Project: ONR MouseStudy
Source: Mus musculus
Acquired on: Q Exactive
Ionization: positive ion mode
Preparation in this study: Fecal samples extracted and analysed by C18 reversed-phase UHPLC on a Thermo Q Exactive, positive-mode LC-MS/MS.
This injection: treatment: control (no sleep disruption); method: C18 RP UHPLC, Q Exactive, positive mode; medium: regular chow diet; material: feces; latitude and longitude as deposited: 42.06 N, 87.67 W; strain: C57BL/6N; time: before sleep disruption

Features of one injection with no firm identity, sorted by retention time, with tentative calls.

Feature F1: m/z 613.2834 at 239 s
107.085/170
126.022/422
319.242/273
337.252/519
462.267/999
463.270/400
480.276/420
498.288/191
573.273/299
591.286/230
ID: Tentatively 3-Sulfocholyltaurine, CC(CCC(=O)NCCS(=O)(=O)O)C1CCC2C3C(O)CC4CC(OS(=O)(=O)O)CCC4(C)C3CC(O)C12C or a related isomer (C26H45NO10S2, [M+NH4]+).
Peak assignments: 107.085: C8H11+; 126.022: C2H8NO3S+; 573.273: C25H49O10S2+ (loss of CN2)
Structure candidates for C26H45NO10S2 [M+NH4]+, most likely first: 3-Sulfocholyltaurine, CC(CCC(=O)NCCS(=O)(=O)O)C1CCC2C3C(O)CC4CC(OS(=O)(=O)O)CCC4(C)C3CC(O)C12C (0.27); CC(CCC(=O)NCCS(=O)(=O)O)C1CCC2C3C(OS(=O)(=O)O)CC4CC(O)CCC4(C)C3CC(O)C12C (0.14); CC(CCC(=O)NCCS(=O)(=O)O)C1CCC2C3C(O)CC4CC(O)CCC4(C)C3CC(OS(=O)(=O)O)C12C (in silico) (0.03); other (0.56)

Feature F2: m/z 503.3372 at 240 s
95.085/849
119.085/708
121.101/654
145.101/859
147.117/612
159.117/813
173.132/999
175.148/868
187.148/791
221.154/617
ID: Tentatively ilexgeninA, CC1CCC2(C(=O)O)CCC3(C)C(=CCC4C5(C)CCC(O)C(C)(C(=O)O)C5CCC43C)C2C1(C)O or a related isomer (C30H46O6, [M+H]+).
Peak assignments: 95.085: C7H11+; 119.085: C9H11+; 145.101: C11H13+; 147.117: C11H15+; 159.117: C12H15+; 173.132: C13H17+; 175.148: C13H19+; 187.148: C14H19+; 221.154: C14H21O2+

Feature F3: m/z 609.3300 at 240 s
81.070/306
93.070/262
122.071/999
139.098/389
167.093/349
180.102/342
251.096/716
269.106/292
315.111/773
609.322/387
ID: Best ion formula, uncertain: C33H45N4O7+. This scan alone may not settle the call.
Peak assignments: 81.070: C6H9+; 93.070: C7H9+; 122.071: C6H8N3+; 139.098: C6H11N4+; 167.093: C7H11N4O+; 180.102: C10H14NO2+; 269.106: C19H13N2+; 315.111: C20H15N2O2+; 609.322: C33H45N4O7+ (precursor)

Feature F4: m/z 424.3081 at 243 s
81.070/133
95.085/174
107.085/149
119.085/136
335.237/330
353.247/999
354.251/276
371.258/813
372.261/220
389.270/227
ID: The ion is C24H42NO5+. This scan alone may not settle the call.
Peak assignments: 81.070: C6H9+; 95.085: C7H11+; 107.085: C8H11+; 119.085: C9H11+; 335.237: C24H31O+ (loss of H11NO4); 353.247: C24H33O2+ (loss of H9NO3); 371.258: C24H35O3+ (loss of 2 H2O + NH3); 389.270: C24H37O4+ (loss of H2O + NH3)

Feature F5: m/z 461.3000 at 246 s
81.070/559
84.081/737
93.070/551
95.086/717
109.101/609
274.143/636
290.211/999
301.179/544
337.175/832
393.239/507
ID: The ion is C26H41N2O5+. This scan alone may not settle the call.
Peak assignments: 81.070: C6H9+; 84.081: C5H10N+; 93.070: C7H9+; 95.086: C7H11+; 109.101: C8H13+; 274.143: C16H20NO3+; 290.211: C18H28NO2+; 301.179: C19H25O3+; 337.175: C17H25N2O5+; 393.239: C21H33N2O5+ (loss of C5H8)

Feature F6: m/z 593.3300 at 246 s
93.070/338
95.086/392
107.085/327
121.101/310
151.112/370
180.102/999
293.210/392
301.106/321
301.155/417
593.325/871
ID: Fragments with one fitting formula: 107.085 C8H11+, 95.086 C7H11+, 93.070 C7H9+.

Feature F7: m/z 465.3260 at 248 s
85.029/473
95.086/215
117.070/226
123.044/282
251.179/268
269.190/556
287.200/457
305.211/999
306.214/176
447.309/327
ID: Fragments with one fitting formula: 117.070 C9H9+, 95.086 C7H11+, 85.029 C4H5O2+.

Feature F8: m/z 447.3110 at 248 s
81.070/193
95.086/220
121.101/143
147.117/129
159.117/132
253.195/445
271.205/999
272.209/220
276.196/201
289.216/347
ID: Likely formula C27H42O5 ([M+H]+, ion C27H43O5+).
Peak assignments: 81.070: C6H9+; 95.086: C7H11+; 147.117: C11H15+; 159.117: C12H15+; 253.195: C19H25+; 271.205: C19H27O+; 289.216: C19H29O2+
